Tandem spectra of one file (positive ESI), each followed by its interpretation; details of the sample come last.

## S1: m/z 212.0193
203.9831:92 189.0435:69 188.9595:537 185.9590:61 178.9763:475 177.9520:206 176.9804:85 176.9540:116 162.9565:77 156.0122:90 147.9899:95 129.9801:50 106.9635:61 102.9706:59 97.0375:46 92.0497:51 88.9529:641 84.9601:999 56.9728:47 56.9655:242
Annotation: Reads as inorganic or metal-containing ion. Estimated probability 0.80. Retention 158 s.

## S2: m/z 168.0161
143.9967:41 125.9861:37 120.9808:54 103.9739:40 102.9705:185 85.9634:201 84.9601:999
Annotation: Reads as inorganic or metal-containing ion. Estimated probability 0.80. Retention 155 s.

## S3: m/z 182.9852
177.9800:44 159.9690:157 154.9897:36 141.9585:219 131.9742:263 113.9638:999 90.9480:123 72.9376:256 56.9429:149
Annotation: Reads as inorganic or metal-containing ion. Estimated probability 0.80. Retention 158 s.

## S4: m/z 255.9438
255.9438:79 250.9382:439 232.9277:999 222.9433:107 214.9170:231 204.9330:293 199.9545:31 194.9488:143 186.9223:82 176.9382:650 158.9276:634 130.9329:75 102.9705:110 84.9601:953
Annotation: Reads as inorganic or metal-containing ion. Estimated probability 0.80. Retention 158 s.

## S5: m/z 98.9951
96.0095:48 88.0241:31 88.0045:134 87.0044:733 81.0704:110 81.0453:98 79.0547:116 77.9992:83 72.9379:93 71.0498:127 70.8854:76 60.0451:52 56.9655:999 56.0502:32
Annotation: No confident match or formula. Retention 153 s.

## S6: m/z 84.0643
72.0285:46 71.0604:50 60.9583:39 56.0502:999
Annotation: Not annotated. Retention 163 s.

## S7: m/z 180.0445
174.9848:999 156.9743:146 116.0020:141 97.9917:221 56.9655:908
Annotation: Likely calcium adduct ion: CaC6H10N3O+. Estimated probability 0.59. Retention 165 s.

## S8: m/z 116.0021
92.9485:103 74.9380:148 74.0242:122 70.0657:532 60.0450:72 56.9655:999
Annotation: Unassigned. Retention 161 s.

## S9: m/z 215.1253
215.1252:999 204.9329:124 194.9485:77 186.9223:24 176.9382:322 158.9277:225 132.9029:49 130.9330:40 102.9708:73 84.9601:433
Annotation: Reads as inorganic or metal-containing ion. Estimated probability 0.80. Retention 164 s.

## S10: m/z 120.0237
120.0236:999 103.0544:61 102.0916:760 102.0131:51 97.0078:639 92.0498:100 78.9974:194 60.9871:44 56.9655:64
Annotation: No annotation. Retention 150 s.

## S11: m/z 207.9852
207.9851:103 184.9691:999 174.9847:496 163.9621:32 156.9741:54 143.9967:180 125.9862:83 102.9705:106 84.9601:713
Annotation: Reads as inorganic or metal-containing ion. Estimated probability 0.80. Retention 159 s.

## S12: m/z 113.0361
113.0347:999[precursor] 99.0064:27 96.0083:253[C4H2NO2+ (NH3 lost)] 95.0242:36[C4H3N2O+ (H2O lost)] 90.0011:58 71.9410:13 70.0293:379[C3H4NO+ (HNCO lost)] 69.0341:143 68.0501:27 67.0548:13
Annotation: Tentatively Uracil, O=c1cc[nH]c(=O)[nH]1 (C4H4N2O2, [M+H]+). Estimated probability 0.52. Retention 153 s.
Structure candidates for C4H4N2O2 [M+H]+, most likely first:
  52% Uracil, O=c1cc[nH]c(=O)[nH]1
  48% other

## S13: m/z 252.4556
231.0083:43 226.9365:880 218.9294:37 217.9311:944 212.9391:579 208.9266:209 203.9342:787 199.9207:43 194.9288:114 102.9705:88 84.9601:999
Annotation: Reads as inorganic or metal-containing ion. Estimated probability 0.80. Retention 165 s.

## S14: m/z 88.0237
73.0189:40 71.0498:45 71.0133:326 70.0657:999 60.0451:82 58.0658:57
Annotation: Unknown. Retention 161 s.

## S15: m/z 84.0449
84.0448:999[precursor] 81.0335:11 72.0284:26 67.0548:6 60.9584:41 56.0502:210[C3H6N+ (CO lost)]
Annotation: C4H6NO+; most likely C4H5NO as [M+H]+. No structure assigned. A better scan would help confirm this. Estimated probability 0.75. Retention 163 s.

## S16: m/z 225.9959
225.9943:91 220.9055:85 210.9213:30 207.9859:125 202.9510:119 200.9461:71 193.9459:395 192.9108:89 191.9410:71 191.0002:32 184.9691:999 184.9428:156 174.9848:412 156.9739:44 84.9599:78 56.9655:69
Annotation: Reads as inorganic or metal-containing ion. Estimated probability 0.80. Retention 157 s.

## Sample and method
MS platform: Q Exactive Plus
Sample metadata: setting: city: McLoud; extract: methanol/dichloromethane/ethyl acetate/acetonitrile 1:1:1:1; material: backyard soil; state: OK; method: C18 reverse phase, positive mode, Q Exactive Plus
Title: Universtiy of Oklahoma USA soils 2019
